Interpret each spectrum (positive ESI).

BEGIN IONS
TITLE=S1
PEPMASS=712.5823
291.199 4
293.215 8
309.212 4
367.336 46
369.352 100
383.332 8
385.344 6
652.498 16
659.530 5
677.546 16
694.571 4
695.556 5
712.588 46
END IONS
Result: Tentative composition C45H78NO5+. A better scan would help confirm this. (p = 0.65). Eluted at 7.2 min.
Candidates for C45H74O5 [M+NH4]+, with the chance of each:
- CCCCCC(O)C=CC1C(O)CC(O)C1CC=CCC(=O)OC1CCC2(C)C(=CCC3C2CCC2(C)C(C(C)CCCC(C)C)CCC32)C1: 14%
- not listed: 86%
Fragment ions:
- 712.588 precursor
- 383.332 C27H43O+
- 369.352 C27H45+
- 367.336 C27H43+

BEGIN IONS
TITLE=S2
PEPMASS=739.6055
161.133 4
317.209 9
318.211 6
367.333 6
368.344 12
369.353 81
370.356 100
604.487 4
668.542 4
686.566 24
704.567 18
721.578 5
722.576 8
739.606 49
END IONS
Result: Composition C47H80NO5+; not identified further. What was isolated is the M+1 isotope of that ion. (p = 0.97). Eluted at 7.2 min.

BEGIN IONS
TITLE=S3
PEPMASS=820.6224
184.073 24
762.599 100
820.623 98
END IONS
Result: Tentative composition C48H87NO7P+. A better scan would help confirm this. Eluted at 7.2 min.

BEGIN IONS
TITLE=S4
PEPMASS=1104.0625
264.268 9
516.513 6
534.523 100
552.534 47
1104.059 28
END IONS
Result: Tentative composition C70H139N2O6+. Some main peaks are unassigned, so the spectrum may be mixed. Eluted at 7.2 min.

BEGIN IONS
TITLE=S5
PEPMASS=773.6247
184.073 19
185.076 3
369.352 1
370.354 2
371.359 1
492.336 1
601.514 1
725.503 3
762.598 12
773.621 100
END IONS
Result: Tentative composition C44H87NO7P+. What was isolated is the M+1 isotope of that ion. Eluted at 7.2 min.

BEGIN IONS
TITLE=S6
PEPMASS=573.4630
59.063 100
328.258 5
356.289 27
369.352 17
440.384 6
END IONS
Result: Tentative composition C35H66KO3+. This ion alone may not settle the call. Eluted at 7.4 min.

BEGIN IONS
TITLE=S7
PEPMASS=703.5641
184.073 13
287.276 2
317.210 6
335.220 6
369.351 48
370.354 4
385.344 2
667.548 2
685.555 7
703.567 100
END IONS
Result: Tentative composition C47H75O4+. A better scan would help confirm this. (p = 0.81). Eluted at 7.4 min.
Fragment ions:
- 703.567 precursor
- 685.555 C47H73O3+ (loss of H2O)
- 667.548 C47H71O2+ (loss of 2 H2O)
- 369.351 C27H45+
- 184.073 C9H12O4+•

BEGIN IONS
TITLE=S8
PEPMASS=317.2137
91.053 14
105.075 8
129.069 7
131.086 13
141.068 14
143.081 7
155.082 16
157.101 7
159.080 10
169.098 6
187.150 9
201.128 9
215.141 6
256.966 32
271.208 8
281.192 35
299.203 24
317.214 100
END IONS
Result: Losses from the precursor: H2O to 299.203, 2 H2O to 281.192. No formula scored well. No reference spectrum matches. Eluted at 7.5 min.

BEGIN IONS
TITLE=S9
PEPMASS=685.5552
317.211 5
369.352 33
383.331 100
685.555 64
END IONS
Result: Tentative composition C47H73O3+. This ion alone may not settle the call. (p = 0.62). Eluted at 7.5 min.
Fragment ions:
- 685.555 precursor
- 383.331 C27H43O+
- 369.352 C27H45+
- 317.211 C20H29O3+

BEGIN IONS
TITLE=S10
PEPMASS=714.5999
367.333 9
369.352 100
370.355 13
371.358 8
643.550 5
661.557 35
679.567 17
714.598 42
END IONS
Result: A weak lead: CE 18:2;O3, C45H76O5, [M+NH4]+. (p = 0.52). Eluted at 7.5 min.
Fragment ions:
- 714.598 precursor
- 679.567 C45H75O4+ (loss of H2O + NH3)
- 661.557 C45H73O3+ (loss of 2 H2O + NH3)
- 643.550 C45H71O2+ (loss of H9NO3)
- 369.352 C27H45+

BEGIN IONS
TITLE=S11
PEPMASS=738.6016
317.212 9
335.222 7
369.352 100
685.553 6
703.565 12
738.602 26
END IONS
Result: [M+NH4]+ of C47H76O5; a weak lead is CCCCCC(O)C=CC1C(O)CC(=O)C1CC=CCCCC(=O)OC1CCC2(C)C(=CCC3C2CCC2(C)C(C(C)CCCC(C)C)CCC32)C1 or something close to it. Likely class: Steroids and steroid derivatives. (p = 0.51). Eluted at 7.6 min.
Candidates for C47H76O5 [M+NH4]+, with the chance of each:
- CCCCCC(O)C=CC1C(O)CC(=O)C1CC=CCCCC(=O)OC1CCC2(C)C(=CCC3C2CCC2(C)C(C(C)CCCC(C)C)CCC32)C1: 30%
- not listed: 70%
Fragment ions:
- 738.602 precursor
- 703.565 C47H75O4+ (loss of H2O + NH3)
- 369.352 C27H45+
- 335.222 C20H31O4+
- 317.212 C20H29O3+

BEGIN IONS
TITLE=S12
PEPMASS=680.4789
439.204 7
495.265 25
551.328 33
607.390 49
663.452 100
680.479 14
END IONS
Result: Composition C42H67NO4P+; not identified further. (p = 0.91). Eluted at 7.7 min.
Fragment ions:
- 680.479 precursor
- 607.390 C38H56O4P+ (loss of C4H11N)
- 551.328 C34H48O4P+
- 495.265 C30H40O4P+
- 439.204 C26H32O4P+

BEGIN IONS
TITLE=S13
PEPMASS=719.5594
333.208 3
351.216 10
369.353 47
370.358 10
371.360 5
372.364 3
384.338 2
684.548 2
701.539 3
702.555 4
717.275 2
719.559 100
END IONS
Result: Tentative composition C47H75O5+. This ion alone may not settle the call. (p = 0.83). Eluted at 7.7 min.
Fragment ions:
- 719.559 precursor
- 369.353 C27H45+
- 351.216 C20H31O5+
- 333.208 C20H29O4+

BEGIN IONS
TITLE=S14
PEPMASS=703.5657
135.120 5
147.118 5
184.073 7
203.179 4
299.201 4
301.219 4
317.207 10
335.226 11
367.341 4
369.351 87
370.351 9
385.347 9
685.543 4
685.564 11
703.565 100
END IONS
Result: Tentative composition C47H75O4+. A better scan would help confirm this. (p = 0.82). Eluted at 7.7 min.
Fragment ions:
- 703.565 precursor
- 385.347 C27H45O+
- 369.351 C27H45+
- 301.219 C20H29O2+
- 299.201 C20H27O2+
- 203.179 C15H23+

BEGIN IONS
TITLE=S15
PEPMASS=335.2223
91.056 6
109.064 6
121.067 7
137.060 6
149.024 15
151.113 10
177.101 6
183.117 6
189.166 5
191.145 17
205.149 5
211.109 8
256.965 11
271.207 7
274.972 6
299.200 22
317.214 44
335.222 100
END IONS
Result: Tentative composition C20H31O4+. Eluted at 7.9 min.

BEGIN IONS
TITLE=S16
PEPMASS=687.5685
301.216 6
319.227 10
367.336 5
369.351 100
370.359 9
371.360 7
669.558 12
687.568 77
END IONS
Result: Losses from the precursor: H2O to 669.558. Tentative formulas, best first: C45H76NaO3+ (85% of fragment height). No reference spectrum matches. Eluted at 7.9 min.

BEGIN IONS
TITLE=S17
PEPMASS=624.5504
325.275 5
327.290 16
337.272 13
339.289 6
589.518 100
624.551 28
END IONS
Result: Losses from the precursor: H2O + NH3 to 589.518. Tentative formulas, best first: C37H74N3O2S+ (77% of fragment height). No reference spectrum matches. Eluted at 7.9 min.

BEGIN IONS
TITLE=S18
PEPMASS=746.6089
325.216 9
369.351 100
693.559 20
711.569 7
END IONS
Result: Likely the lipid CE 22:6;O2 (C49H76O4, [M+NH4]+). (p = 0.83). Eluted at 8.0 min.
Fragment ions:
- 711.569 C49H75O3+ (loss of H2O + NH3)
- 693.559 C49H73O2+ (loss of 2 H2O + NH3)
- 369.351 C27H45+
- 325.216 C22H29O2+

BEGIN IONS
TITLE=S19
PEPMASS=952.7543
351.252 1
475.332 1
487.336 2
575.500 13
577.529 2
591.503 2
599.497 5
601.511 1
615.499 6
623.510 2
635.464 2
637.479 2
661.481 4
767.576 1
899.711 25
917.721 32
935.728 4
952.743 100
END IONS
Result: Losses from the precursor: NH3 to 935.728, H2O + NH3 to 917.721. No formula scored well. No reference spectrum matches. Eluted at 8.0 min.

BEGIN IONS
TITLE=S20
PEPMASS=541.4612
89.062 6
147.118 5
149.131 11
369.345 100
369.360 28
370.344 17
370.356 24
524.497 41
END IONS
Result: Tentative composition C36H61O3+. Eluted at 8.0 min.

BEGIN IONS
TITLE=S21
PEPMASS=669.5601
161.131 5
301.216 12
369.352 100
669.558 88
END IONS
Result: [M+H]+ of C47H72O2; a weak lead is CC(C=CC1=C(C)CCCC1(C)C)=CC=CC(C)=CC(=O)OC1CCC2(C)C(=CCC3C2CCC2(C)C(C(C)CCCC(C)C)CCC32)C1 or something close to it. (p = 0.51). Eluted at 8.0 min.
Candidates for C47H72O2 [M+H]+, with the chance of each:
- CC(C=CC1=C(C)CCCC1(C)C)=CC=CC(C)=CC(=O)OC1CCC2(C)C(=CCC3C2CCC2(C)C(C(C)CCCC(C)C)CCC32)C1: 21%
- CC(C=CC1=C(C)CCCC1(C)C)=CC=CC(C)=CC(=O)OC1CCC2(C)C(=CCC3C4CC(C(C)CCCC(C)C)CC4(C)CCC32)C1: 11%
- not listed: 68%
Fragment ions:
- 669.558 precursor
- 369.352 C27H45+
- 301.216 C20H29O2+

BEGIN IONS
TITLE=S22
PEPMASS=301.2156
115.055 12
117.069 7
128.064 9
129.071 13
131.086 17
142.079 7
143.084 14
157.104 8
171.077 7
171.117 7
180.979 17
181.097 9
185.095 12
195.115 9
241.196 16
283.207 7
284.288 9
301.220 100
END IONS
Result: Losses from the precursor: H2O to 283.207, C2H4O2 to 241.196. Fragments with one fitting formula: 171.117 C13H15+, 131.086 C10H11+, 129.071 C10H9+, 115.055 C9H7+. No formula scored well. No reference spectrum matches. Eluted at 8.1 min.

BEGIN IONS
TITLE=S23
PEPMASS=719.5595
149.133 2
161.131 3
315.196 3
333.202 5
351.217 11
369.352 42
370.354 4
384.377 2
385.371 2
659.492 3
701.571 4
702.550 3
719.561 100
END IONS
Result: A weak lead: CE 20:5;O3, C47H74O5, [M+H]+. (p = 0.52). Eluted at 8.1 min.
Fragment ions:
- 719.561 precursor
- 385.371 C24H49O3+
- 369.352 C27H45+
- 351.217 C20H31O5+
- 315.196 C20H27O3+
- 149.133 C11H17+

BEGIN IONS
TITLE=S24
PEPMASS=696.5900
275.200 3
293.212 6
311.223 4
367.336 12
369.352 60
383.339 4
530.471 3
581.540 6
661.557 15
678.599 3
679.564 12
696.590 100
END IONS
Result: Likely formula C45H74O4 ([M+NH4]+, ion C45H78NO4+). (p = 0.94). Eluted at 8.2 min.
Fragment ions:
- 696.590 precursor
- 679.564 C45H75O4+ (loss of NH3)
- 661.557 C45H73O3+ (loss of H2O + NH3)
- 369.352 C27H45+
- 367.336 C27H43+
- 311.223 C18H31O4+
- 293.212 C18H29O3+
- 275.200 C18H27O2+

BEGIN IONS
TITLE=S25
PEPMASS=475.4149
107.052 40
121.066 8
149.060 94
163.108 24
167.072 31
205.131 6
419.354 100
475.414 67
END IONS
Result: [M+H]+ of C31H54O3; a weak lead is octadecyl 3-(3-tert-butyl-4-hydroxyphenyl)propanoate, CCCCCCCCCCCCCCCCCCOC(=O)CCc1ccc(O)c(C(C)(C)C)c1 or something close to it. (p = 0.58). Eluted at 8.2 min.
Candidates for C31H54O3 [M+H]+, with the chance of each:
- octadecyl 3-(3-tert-butyl-4-hydroxyphenyl)propanoate, CCCCCCCCCCCCCCCCCCOC(=O)CCc1ccc(O)c(C(C)(C)C)c1: 58%
- tetradecyl 3-(3,5-ditert-butyl-4-hydroxyphenyl)propanoate, CCCCCCCCCCCCCCOC(=O)CCc1cc(C(C)(C)C)c(O)c(C(C)(C)C)c1: 6%
- octadecan-2-yl 3-(3-tert-butyl-4-hydroxyphenyl)propanoate, CCCCCCCCCCCCCCCCC(C)OC(=O)CCc1ccc(O)c(C(C)(C)C)c1: 4%
- octadecyl 3-(2-tert-butyl-4-hydroxyphenyl)propanoate, CCCCCCCCCCCCCCCCCCOC(=O)CCc1ccc(O)cc1C(C)(C)C: 4%
- not listed: 28%
Fragment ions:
- 475.414 precursor
- 419.354 C27H47O3+ (loss of C4H8)
- 149.060 C9H9O2+
- 121.066 C8H9O+

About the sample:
Organism or sample type: Rattus norvegicus
Treatment: caloric restriction 40%
Time: 52 weeks of diet
Genotype: low capacity runner
Material: plasma
Method: reversed phase LC-QTOF
Feeding state: Fed
Project: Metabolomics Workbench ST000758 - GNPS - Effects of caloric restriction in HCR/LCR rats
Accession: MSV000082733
